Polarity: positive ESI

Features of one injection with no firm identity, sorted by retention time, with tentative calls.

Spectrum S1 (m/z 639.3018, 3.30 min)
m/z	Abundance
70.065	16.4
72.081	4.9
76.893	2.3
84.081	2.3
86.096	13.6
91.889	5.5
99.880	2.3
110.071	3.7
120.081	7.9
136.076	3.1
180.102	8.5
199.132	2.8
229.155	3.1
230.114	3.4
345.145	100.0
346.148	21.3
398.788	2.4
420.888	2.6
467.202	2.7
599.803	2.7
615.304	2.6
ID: Fragments with one fitting formula: 120.081 C8H10N+, 86.096 C5H12N+, 70.065 C4H8N+.

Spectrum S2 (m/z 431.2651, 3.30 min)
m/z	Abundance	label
70.065	20.5	C4H8N+
81.070	11.8	C6H9+
84.081	11.0	C5H10N+
86.097	66.8	C5H12N+
89.060	9.8
124.076	16.0	C7H10NO+
130.065	37.6	C9H8N+
132.081	19.8	C9H10N+
144.081	12.0	C10H10N+
159.092	73.6	C10H11N2+
166.086	16.8	C9H12NO2+
170.060	24.5	C11H8NO+
180.103	8.9	C10H14NO2+
187.087	18.4	C11H11N2O+
193.098	21.5	C10H13N2O2+
200.144	36.3	C14H18N+
245.185	11.2
255.149	60.3	C16H19N2O+
272.176	100.0	C16H22N3O+
273.179	19.9
289.082	8.9
289.155	9.6	C16H21N2O3+
290.089	11.4
291.098	13.3
300.171	14.8	C17H22N3O2+
307.165	12.7	C16H23N2O4+
308.173	41.1	C16H24N2O4+•
414.239	10.5	C23H32N3O4+
ID: Tentatively CCC(C)C(NC(=O)C(N)Cc1c[nH]c2ccccc12)C(=O)NC(CC(C)C)C(=O)O or a related isomer (C23H34N4O4, [M+H]+).
Structure candidates for C23H34N4O4 [M+H]+, most likely first: CCC(C)C(NC(=O)C(N)Cc1c[nH]c2ccccc12)C(=O)NC(CC(C)C)C(=O)O (12%) | CCC(C)C(NC(=O)C(CC(C)C)NC(=O)C(N)Cc1c[nH]c2ccccc12)C(=O)O (11%) | CCC(C)C(NC(=O)C(NC(=O)C(N)Cc1c[nH]c2ccccc12)C(C)CC)C(=O)O (9%) | CC(C)CC(NC(=O)C(CC(C)C)NC(=O)C(N)Cc1c[nH]c2ccccc12)C(=O)O (9%) | none of these (59%)

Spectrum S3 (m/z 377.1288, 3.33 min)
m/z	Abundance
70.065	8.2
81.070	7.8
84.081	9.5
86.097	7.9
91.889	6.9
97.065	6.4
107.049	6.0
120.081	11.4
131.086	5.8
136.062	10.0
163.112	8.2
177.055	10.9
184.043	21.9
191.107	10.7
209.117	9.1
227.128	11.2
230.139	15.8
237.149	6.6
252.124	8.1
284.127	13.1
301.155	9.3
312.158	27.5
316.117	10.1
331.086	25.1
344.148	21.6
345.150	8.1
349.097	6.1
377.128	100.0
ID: Neutral losses: C2H4 to 349.097. Fragments with one fitting formula: 163.112 C11H15O+, 136.062 C5H6N5+, 131.086 C10H11+, 120.081 C8H10N+, 107.049 C7H7O+, 97.065 C6H9O+, 86.097 C5H12N+, 84.081 C5H10N+, 81.070 C6H9+, 70.065 C4H8N+.

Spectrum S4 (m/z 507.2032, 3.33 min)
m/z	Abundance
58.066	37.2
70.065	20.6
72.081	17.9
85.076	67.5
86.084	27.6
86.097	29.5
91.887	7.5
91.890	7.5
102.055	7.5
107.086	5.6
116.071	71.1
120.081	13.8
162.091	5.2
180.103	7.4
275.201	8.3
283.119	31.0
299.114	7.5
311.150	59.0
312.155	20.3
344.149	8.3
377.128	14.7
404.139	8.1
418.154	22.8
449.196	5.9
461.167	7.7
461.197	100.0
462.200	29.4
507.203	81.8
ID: Tentative formulas, best first: C30H27N4O4+ (88% of fragment height). The first would be C30H26N4O4 as [M+H]+. If C30H27N4O4+: peaks explained: 461.197 C29H25N4O2+, 418.154 C27H20N3O2+, 404.139 C26H18N3O2+, 377.128 C25H17N2O2+, 311.150 C17H19N4O2+, 299.114 C15H15N4O3+, 283.119 C15H15N4O2+, 180.103 C10H14NO2+, 162.091 C10H12NO+, 120.081 C8H10N+, 116.071 C5H10NO2+, 107.086 C8H11+, 102.055 C4H8NO2+, 86.097 C5H12N+, 85.076 C4H9N2+, 72.081 C4H10N+, 70.065 C4H8N+, 58.066 C3H8N+.

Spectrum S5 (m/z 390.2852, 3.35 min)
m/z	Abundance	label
57.070	10.0	C4H9+
71.086	13.7	C5H11+
86.060	12.3	C4H8NO+
104.071	61.7	C4H10NO2+
105.074	3.3
149.024	100.0	C8H5O3+
150.027	4.7
167.034	9.8	C8H7O4+
204.160	10.3	C10H22NO3+
276.181	3.2
291.195	2.4
390.285	11.7	C20H40NO6+ (precursor)
ID: Best ion formula, uncertain: C20H40NO6+. Another ion of the same compound would help confirm this.

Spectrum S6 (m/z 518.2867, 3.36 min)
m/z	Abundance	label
70.066	8.7	C4H8N+
72.081	5.5	C4H10N+
74.060	6.2	C3H8NO+
83.061	14.7
84.081	5.1	C5H10N+
86.097	15.1	C5H12N+
91.889	10.1
92.034	4.3	C2H6NO3+
104.107	100.0	C5H14NO+
105.111	5.3
116.071	12.2	C5H10NO2+
146.982	16.4	C2H5NaO4P+
167.009	4.6	C2H9NaO5P+
170.199	4.5
178.061	14.2	C4H14NNaO3P+
196.072	22.1
229.155	11.6
257.149	6.5
263.138	5.8	C10H25NaO4P+
271.144	5.5	C12H25NaO3P+
283.119	17.4
298.282	4.5
315.737	4.6
335.219	11.0
349.097	7.2
459.139	4.4
501.156	24.3
515.881	4.6
ID: C23H46NNaO8P+; most likely C23H46NO8P as [M+Na]+. No structure assigned. Class: Glycerophospholipids. This scan alone may not settle the call.

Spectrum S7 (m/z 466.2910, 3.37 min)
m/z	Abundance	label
67.055	3.9	C5H7+
71.086	3.8	C5H11+
79.054	3.9	C6H7+
81.034	7.0	C5H5O+
81.070	5.2	C6H9+
83.086	5.2	C6H11+
86.096	4.1	C5H12N+
93.070	5.4	C7H9+
95.060	9.5	C5H7N2+
95.086	3.3	C7H11+
97.101	3.7	C7H13+
98.984	4.2
107.086	3.5	C8H11+
110.071	66.9	C5H8N3+
112.087	6.4	C5H10N3+
120.081	5.7	C8H10N+
125.096	4.7	C8H13O+
156.077	41.7	C6H10N3O2+
159.092	3.8	C10H11N2+
180.102	3.7	C10H14NO2+
277.216	5.0	C18H29O2+
343.166	8.8
344.173	3.3
345.144	6.7
420.286	26.1	C23H38N3O4+
421.290	9.0
422.301	5.2	C23H40N3O4+
466.291	100.0	C24H40N3O6+ (precursor)
ID: Best ion formula, uncertain: C24H40N3O6+.

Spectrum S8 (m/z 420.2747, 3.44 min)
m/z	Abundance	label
62.060	17.0	C2H8NO+
70.065	1.9	C4H8N+
72.081	1.7	C4H10N+
81.070	2.3	C6H9+
84.081	2.4	C5H10N+
86.097	2.5	C5H12N+
95.086	2.6	C7H11+
97.065	1.9	C6H9O+
124.076	2.0	C7H10NO+
167.070	1.9	C9H11O3+
180.102	3.2	C10H14NO2+
198.149	6.6	C11H20NO2+
199.153	1.8
214.144	5.1	C11H20NO3+
216.160	11.9	C11H22NO3+
217.163	2.9
238.180	23.3	C14H24NO2+
239.184	5.2
256.191	5.8	C14H26NO3+
301.155	2.3
303.171	1.5
320.258	8.7	C20H34NO2+
321.262	4.7
338.270	4.6	C20H36NO3+
339.272	2.2
340.227	1.9	C22H30NO2+
376.249	2.2	C22H34NO4+
420.275	100.0	C24H38NO5+ (precursor)
ID: Best ion formula, uncertain: C24H38NO5+.
Structure candidates for C24H34O5 [M+NH4]+, most likely first: Clascoterone, CCC(=O)OC1(C(=O)CO)CCC2C3CCC4=CC(=O)CCC4(C)C3CCC21C (10%) | none of these (90%)

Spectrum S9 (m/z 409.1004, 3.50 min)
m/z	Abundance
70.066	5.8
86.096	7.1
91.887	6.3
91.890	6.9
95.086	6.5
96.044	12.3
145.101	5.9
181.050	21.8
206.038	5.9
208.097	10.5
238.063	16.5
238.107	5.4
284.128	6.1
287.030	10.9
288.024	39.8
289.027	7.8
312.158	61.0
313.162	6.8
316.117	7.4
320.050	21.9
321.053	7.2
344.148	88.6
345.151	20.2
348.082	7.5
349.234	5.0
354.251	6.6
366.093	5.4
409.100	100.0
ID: Fragments with one fitting formula: 145.101 C11H13+, 96.044 C5H6NO+, 95.086 C7H11+, 86.096 C5H12N+, 70.066 C4H8N+. Tentative formulas, best first: C17H21N4O4S2+ (64% of fragment height).

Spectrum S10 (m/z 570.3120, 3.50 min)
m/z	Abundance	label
69.034	20.4	C4H5O+
70.065	25.7	C4H8N+
81.034	8.4	C5H5O+
85.029	100.0	C4H5O2+
97.029	76.2	C5H5O2+
107.086	8.2	C8H11+
121.065	12.2	C8H9O+
127.039	66.9	C6H7O3+
133.102	22.2	C10H13+
145.050	45.6	C6H9O4+
147.117	49.3	C11H15+
161.133	24.9	C12H17+
165.128	11.1	C11H17O+
175.112	12.4	C12H15O+
193.123	64.6	C12H17O2+
194.127	7.9
211.133	26.0	C12H19O3+
229.144	8.0	C12H21O4+
255.211	14.3	C19H27+
273.222	7.7	C19H29O+
353.178	15.4
373.186	20.2
394.309	11.6	C24H42O4+•
412.321	27.2
413.325	9.4
430.332	9.7
510.290	22.7	C23H44NO11+
570.309	17.0	C25H48NO13+ (precursor)
ID: Best ion formula, uncertain: C25H48NO13+.

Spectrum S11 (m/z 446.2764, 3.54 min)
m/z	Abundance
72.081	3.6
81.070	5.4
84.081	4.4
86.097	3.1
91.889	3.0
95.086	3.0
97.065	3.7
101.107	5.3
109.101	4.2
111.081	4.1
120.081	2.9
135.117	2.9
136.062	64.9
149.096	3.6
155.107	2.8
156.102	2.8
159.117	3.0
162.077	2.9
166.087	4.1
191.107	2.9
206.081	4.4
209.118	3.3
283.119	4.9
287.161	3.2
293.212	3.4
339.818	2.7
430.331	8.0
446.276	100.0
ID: Fragments with one fitting formula: 149.096 C10H13O+, 136.062 C5H6N5+, 111.081 C7H11O+, 109.101 C8H13+, 101.107 C5H13N2+, 97.065 C6H9O+, 84.081 C5H10N+, 81.070 C6H9+, 72.081 C4H10N+. Tentative formulas, best first: C23H36N5O4+ (81% of fragment height).

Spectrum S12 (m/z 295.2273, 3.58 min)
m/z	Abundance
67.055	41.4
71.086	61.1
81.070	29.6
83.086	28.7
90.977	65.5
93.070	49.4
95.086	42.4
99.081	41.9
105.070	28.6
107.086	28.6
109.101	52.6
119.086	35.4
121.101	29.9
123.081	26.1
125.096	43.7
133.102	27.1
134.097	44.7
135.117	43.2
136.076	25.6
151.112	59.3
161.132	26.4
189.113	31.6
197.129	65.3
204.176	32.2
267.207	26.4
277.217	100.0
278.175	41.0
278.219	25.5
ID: Neutral losses: H2O to 277.217. Fragments with one fitting formula: 161.132 C12H17+, 151.112 C10H15O+, 135.117 C10H15+, 133.102 C10H13+, 125.096 C8H13O+, 123.081 C8H11O+, 121.101 C9H13+, 119.086 C9H11+, 109.101 C8H13+, 107.086 C8H11+, 105.070 C8H9+, 99.081 C6H11O+, 95.086 C7H11+, 93.070 C7H9+, 83.086 C6H11+, 81.070 C6H9+, 71.086 C5H11+, 67.055 C5H7+.

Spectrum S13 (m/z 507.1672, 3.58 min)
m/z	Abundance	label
70.065	5.3	C4H8N+
71.061	21.6	C3H7N2+
86.097	6.5	C5H12N+
91.889	5.6
147.025	5.5
151.174	5.3
166.087	9.4	C9H12NO2+
228.986	4.8
243.056	5.4
282.112	6.4
283.119	100.0
284.123	19.9
289.071	5.4	C15H13O6+
294.717	5.6
299.115	13.1
311.150	74.3
312.154	20.6
313.167	5.0
351.737	5.8
386.447	5.5
393.123	23.4	C17H21N4O5S+
418.154	8.2	C19H24N5O4S+
435.181	54.3	C19H27N6O4S+
436.183	15.0
445.166	30.9	C20H25N6O4S+
446.171	8.2
463.176	53.7	C20H27N6O5S+
464.178	22.7
ID: C21H27N6O7S+; most likely C21H26N6O7S as [M+H]+. No structure assigned. Class: Carboxylic acids and derivatives.
Structure candidates for C21H26N6O7S [M+H]+, most likely first: CCCc1nn(C)c2c(=O)[nH]c(-c3cc(S(=O)(=O)NCCNC(=O)C(=O)O)ccc3OCC)nc12 (in silico) (15%) | CCCc1nc(C)c2c(=O)[nH]c(-c3cc(S(=O)(=O)NCCNC(=O)C(=O)O)ccc3OCC)nn12 (4%) | none of these (81%)

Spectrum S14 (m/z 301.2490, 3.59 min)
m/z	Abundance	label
57.070	3.8
67.055	4.2	C5H7+
71.086	4.4	C5H11+
81.070	4.7	C6H9+
84.081	53.8	C5H10N+
86.097	4.9	C5H12N+
95.086	4.9	C7H11+
97.065	4.5	C6H9O+
105.070	4.0
107.086	5.0	C8H11+
109.065	3.8
120.045	3.6
124.076	19.7	C7H10NO+
129.103	53.5	C6H13N2O+
130.087	23.8	C6H12NO2+
138.092	5.8	C8H12NO+
147.113	18.7	C6H15N2O2+
149.096	3.7
180.102	100.0
225.943	4.1
238.181	3.6
249.148	4.2
255.114	6.6
257.129	18.7
273.160	5.4
283.237	3.6
285.124	8.4
301.249	43.1	C16H33N2O3+ (precursor)
ID: C16H33N2O3+; most likely C16H32N2O3 as [M+H]+. No structure assigned. Class: Carboxylic acids and derivatives.

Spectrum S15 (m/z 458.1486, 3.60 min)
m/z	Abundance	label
69.070	2.1
81.070	5.0	C6H9+
84.045	2.7
84.081	2.5
86.097	3.4
89.060	2.7
91.889	3.5
95.086	3.4
107.086	2.3
119.086	3.2
121.101	2.0
130.050	9.6
147.081	3.2
148.061	7.5
175.076	5.4	C11H11O2+
193.123	2.2
207.102	100.0	C12H15O3+
208.105	14.8
211.133	2.3
275.201	2.8
287.059	14.2	C12H15O6S+
288.123	5.1	C16H18NO4+
289.127	2.1
ID: C20H28NO9S+; most likely C20H24O9S as [M+NH4]+. No structure assigned.
